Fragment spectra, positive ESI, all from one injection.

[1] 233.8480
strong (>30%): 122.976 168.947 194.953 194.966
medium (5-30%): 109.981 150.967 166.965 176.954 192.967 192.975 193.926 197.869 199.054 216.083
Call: Tentative composition C4BrCl2NNa+. A better scan would help confirm this. Much of the strong signal is not assigned to this ion. Elutes at 2 s.

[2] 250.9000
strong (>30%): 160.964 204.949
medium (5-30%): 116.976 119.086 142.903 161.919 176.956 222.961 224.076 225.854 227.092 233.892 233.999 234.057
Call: Reads as inorganic or metal-containing ion. Estimated probability 0.65. Elutes at 2 s.

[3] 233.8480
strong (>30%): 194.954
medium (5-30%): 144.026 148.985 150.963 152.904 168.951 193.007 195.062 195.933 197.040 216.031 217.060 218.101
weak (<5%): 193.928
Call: Tentative composition C4BrCl2NNa+. A better scan would help confirm this. Much of the strong signal is not assigned to this ion. Elutes at 3 s.

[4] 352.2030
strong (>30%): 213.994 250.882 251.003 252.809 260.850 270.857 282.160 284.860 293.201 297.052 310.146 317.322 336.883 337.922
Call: Tentative composition C21H26N3O2+. Much of the strong signal is not assigned to this ion. Elutes at 4 s.

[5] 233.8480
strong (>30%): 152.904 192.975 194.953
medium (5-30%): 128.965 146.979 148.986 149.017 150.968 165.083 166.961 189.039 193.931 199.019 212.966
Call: Tentative composition C4BrCl2NNa+. A better scan would help confirm this. Much of the strong signal is not assigned to this ion. Elutes at 5 s.

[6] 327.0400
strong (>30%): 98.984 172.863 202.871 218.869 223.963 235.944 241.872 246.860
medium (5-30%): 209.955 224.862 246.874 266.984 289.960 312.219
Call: Reads as inorganic or metal-containing ion. Estimated probability 0.65. Elutes at 6 s.

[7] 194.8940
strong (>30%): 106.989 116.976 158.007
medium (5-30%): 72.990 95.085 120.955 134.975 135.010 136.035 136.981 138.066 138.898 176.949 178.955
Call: Unassigned. Elutes at 8 s.

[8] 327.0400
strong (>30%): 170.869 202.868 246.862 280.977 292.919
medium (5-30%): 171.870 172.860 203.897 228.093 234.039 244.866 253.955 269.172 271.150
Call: Reads as inorganic or metal-containing ion. Estimated probability 0.65. Elutes at 8 s.

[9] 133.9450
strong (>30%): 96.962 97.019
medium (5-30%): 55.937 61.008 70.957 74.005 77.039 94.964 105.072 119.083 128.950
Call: Reads as inorganic or metal-containing ion. A better scan would help confirm this. Estimated probability 0.57. Elutes at 9 s.

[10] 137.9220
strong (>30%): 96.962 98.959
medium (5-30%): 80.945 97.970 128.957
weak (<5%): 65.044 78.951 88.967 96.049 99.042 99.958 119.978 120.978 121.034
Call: Reads as inorganic or metal-containing ion. Estimated probability 0.80. Elutes at 10 s.

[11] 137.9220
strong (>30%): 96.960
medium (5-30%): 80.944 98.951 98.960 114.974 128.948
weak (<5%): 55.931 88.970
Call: Reads as inorganic or metal-containing ion. Estimated probability 0.80. Elutes at 10 s.

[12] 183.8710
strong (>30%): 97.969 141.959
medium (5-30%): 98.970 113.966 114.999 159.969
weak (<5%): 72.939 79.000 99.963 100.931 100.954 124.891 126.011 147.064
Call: Reads as inorganic or metal-containing ion. Estimated probability 0.80. Elutes at 11 s.

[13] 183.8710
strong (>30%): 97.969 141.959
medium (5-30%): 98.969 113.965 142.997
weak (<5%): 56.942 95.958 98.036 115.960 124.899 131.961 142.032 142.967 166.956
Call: Reads as inorganic or metal-containing ion. Estimated probability 0.80. Elutes at 11 s.

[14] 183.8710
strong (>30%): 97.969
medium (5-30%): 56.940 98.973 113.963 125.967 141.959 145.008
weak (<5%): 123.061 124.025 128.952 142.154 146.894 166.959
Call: Reads as inorganic or metal-containing ion. Estimated probability 0.80. Elutes at 11 s.

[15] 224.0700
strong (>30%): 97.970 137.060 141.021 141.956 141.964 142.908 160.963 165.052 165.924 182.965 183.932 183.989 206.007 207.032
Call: Reads as inorganic or metal-containing ion. A better scan would help confirm this. Estimated probability 0.78. Elutes at 12 s.

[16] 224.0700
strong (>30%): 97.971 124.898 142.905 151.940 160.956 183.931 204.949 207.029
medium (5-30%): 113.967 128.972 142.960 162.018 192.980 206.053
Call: Reads as inorganic or metal-containing ion. A better scan would help confirm this. Estimated probability 0.78. Elutes at 12 s.

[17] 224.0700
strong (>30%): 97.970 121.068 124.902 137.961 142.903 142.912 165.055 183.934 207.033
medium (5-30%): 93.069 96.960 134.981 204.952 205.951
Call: Reads as inorganic or metal-containing ion. A better scan would help confirm this. Estimated probability 0.78. Elutes at 12 s.

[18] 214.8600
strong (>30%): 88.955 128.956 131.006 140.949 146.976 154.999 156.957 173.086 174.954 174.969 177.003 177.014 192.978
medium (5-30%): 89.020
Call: Tentative composition C4HBrNaS2+. Much of the strong signal is not assigned to this ion. Elutes at 23 s.

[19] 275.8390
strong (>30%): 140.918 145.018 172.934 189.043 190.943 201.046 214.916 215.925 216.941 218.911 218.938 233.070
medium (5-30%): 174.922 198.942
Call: Reads as inorganic or metal-containing ion. Estimated probability 0.80. Elutes at 23 s.

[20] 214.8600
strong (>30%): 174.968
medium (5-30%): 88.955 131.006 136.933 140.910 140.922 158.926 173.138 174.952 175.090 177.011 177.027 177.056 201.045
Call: Tentative composition C4HBrNaS2+. Much of the strong signal is not assigned to this ion. Elutes at 23 s.

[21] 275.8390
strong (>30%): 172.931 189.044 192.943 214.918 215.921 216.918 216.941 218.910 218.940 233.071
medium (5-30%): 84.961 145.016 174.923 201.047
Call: Reads as inorganic or metal-containing ion. Estimated probability 0.80. Elutes at 23 s.

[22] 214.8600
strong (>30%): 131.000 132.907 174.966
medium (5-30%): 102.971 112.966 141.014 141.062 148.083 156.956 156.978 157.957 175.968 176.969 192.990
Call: Tentative composition C4HBrNaS2+. Much of the strong signal is not assigned to this ion. Elutes at 24 s.

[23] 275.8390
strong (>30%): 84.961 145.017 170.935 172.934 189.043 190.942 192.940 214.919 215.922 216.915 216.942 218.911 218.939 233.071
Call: Reads as inorganic or metal-containing ion. Estimated probability 0.80. Elutes at 24 s.

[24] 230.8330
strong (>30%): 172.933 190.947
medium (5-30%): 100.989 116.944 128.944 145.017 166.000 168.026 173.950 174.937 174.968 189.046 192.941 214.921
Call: Reads as inorganic or metal-containing ion. Estimated probability 0.65. Elutes at 24 s.

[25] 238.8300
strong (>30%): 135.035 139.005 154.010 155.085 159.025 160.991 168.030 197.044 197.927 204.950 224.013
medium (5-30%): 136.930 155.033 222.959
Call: Unknown. Elutes at 25 s.

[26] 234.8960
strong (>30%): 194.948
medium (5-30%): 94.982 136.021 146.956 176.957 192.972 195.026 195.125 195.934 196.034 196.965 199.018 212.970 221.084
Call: Reads as inorganic or metal-containing ion. Estimated probability 0.65. Elutes at 28 s.

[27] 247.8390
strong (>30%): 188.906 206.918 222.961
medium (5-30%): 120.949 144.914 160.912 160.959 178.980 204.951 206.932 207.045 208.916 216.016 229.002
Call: Reads as inorganic or metal-containing ion. Estimated probability 0.65. Elutes at 28 s.

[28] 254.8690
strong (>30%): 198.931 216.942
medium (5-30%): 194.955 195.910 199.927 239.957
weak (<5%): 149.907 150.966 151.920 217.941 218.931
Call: Reads as inorganic or metal-containing ion. Estimated probability 0.80. Elutes at 29 s.

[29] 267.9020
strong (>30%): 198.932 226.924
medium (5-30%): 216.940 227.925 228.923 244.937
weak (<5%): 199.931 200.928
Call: Reads as inorganic or metal-containing ion. Estimated probability 0.80. Elutes at 29 s.

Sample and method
Organism: Lecanicillium psalliotae
MS platform: Xevo TQ MS
Sample: medium: white rice; strain: H35
Dataset: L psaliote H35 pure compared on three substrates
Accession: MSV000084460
